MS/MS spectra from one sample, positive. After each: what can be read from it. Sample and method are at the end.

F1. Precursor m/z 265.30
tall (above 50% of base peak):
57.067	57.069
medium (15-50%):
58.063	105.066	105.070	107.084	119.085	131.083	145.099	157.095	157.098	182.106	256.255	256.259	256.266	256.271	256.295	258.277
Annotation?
Low-mass fragments fit 57.069 C4H9+. No formula scored well. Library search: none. Retention time: 14.0 min.

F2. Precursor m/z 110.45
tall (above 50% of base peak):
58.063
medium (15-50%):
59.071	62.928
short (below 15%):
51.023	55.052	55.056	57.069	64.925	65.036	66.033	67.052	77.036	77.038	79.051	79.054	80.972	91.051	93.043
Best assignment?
No formula scored well. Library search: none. Retention time: 14.0 min.

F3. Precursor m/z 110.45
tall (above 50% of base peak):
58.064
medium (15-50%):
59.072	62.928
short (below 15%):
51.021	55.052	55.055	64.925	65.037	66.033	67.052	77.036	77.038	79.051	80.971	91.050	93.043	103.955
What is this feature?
No formula scored well. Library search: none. Retention time: 14.1 min.

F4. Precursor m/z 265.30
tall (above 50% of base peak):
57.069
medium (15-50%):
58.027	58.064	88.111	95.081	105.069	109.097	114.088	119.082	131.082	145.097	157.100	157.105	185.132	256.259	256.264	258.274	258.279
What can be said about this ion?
No formula scored well. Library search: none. Retention time: 14.1 min.

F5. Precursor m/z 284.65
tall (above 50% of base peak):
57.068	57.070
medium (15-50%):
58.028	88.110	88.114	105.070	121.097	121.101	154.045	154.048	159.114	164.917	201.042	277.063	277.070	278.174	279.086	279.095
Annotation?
No formula scored well. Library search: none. Retention time: 14.1 min.

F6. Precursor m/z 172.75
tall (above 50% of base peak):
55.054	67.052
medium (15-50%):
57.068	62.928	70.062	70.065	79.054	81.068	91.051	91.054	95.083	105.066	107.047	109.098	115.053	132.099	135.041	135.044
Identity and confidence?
No formula scored well. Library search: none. Retention time: 14.0 min.

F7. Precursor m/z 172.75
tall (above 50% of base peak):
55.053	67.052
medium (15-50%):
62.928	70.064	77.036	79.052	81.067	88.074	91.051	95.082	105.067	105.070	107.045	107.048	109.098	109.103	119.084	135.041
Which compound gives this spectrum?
No formula scored well. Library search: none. Retention time: 14.0 min.

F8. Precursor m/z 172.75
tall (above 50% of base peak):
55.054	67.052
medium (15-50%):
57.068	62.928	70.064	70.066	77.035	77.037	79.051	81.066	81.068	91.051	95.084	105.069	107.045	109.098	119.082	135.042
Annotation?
No formula scored well. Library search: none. Retention time: 14.0 min.

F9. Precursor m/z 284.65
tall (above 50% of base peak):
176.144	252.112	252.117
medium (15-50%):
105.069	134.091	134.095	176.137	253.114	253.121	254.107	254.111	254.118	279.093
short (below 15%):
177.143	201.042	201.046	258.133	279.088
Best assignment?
No formula scored well. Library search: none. Retention time: 14.0 min.

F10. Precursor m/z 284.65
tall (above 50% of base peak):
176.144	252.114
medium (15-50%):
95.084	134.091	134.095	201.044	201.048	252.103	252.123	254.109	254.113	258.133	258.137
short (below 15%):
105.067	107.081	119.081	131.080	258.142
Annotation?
No formula scored well. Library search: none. Retention time: 14.0 min.

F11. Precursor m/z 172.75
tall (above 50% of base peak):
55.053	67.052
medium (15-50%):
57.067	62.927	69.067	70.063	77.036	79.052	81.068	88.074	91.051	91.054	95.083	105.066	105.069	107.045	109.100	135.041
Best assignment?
No formula scored well. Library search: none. Retention time: 14.1 min.

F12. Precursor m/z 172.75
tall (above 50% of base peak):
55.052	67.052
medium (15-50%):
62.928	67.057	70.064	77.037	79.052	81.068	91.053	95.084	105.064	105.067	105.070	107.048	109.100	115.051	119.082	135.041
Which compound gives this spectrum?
No formula scored well. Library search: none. Retention time: 14.1 min.

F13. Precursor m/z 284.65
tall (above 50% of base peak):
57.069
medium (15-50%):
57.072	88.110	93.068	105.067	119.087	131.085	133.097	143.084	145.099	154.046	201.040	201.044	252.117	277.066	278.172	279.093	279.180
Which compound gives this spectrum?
No formula scored well. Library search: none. Retention time: 14.1 min.

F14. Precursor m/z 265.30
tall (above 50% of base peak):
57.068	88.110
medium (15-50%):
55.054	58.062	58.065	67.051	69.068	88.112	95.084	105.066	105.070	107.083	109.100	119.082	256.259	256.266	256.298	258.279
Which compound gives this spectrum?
Low-mass fragments fit 58.065 C3H8N+. No formula scored well. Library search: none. Retention time: 14.0 min.

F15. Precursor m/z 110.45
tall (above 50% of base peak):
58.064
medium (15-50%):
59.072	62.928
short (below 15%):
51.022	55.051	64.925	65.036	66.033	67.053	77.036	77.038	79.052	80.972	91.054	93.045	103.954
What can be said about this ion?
No formula scored well. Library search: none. Retention time: 14.0 min.

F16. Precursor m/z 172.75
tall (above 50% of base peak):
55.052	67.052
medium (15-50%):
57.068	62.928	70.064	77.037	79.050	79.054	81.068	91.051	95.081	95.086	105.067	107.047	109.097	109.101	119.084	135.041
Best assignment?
No formula scored well. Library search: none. Retention time: 14.0 min.

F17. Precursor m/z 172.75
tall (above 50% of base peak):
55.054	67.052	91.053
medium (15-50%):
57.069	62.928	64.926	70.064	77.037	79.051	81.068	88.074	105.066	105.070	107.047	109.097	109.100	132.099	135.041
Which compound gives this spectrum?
No formula scored well. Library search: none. Retention time: 14.0 min.

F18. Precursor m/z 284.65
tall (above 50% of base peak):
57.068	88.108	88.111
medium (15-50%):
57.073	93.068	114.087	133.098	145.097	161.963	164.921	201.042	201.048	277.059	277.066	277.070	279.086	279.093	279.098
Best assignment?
No formula scored well. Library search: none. Retention time: 14.1 min.

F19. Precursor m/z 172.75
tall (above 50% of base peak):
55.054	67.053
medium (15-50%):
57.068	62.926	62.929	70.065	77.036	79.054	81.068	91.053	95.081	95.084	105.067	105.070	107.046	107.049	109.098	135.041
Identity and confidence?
No formula scored well. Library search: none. Retention time: 14.0 min.

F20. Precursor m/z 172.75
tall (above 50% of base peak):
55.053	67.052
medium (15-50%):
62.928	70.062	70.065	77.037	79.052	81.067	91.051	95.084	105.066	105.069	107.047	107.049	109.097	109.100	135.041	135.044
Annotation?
No formula scored well. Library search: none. Retention time: 14.0 min.

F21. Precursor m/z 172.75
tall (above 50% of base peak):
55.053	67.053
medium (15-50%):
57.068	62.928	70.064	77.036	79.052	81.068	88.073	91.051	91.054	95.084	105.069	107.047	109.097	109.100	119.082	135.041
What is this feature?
No formula scored well. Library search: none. Retention time: 14.1 min.

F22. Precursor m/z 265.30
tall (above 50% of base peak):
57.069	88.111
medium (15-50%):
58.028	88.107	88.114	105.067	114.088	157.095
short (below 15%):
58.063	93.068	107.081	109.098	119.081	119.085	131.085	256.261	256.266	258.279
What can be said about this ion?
No formula scored well. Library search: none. Retention time: 14.1 min.

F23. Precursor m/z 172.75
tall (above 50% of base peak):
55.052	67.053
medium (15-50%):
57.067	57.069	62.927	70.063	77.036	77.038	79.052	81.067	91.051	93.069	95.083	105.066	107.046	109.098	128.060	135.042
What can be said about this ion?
No formula scored well. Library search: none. Retention time: 14.1 min.

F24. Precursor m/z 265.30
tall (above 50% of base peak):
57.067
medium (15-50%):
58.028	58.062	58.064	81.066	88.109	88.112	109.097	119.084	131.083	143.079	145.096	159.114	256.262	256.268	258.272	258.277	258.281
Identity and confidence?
No formula scored well. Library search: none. Retention time: 14.1 min.

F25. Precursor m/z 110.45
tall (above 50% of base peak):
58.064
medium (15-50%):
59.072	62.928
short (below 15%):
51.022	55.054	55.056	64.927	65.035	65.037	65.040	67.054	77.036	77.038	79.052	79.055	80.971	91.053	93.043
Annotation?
No formula scored well. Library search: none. Retention time: 14.0 min.

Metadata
Species named by the depositors: Water
Sample metadata: material: river water passive sampler extract; method: pre-defined method, reversed-phase LC-HRMS
Tags: Network
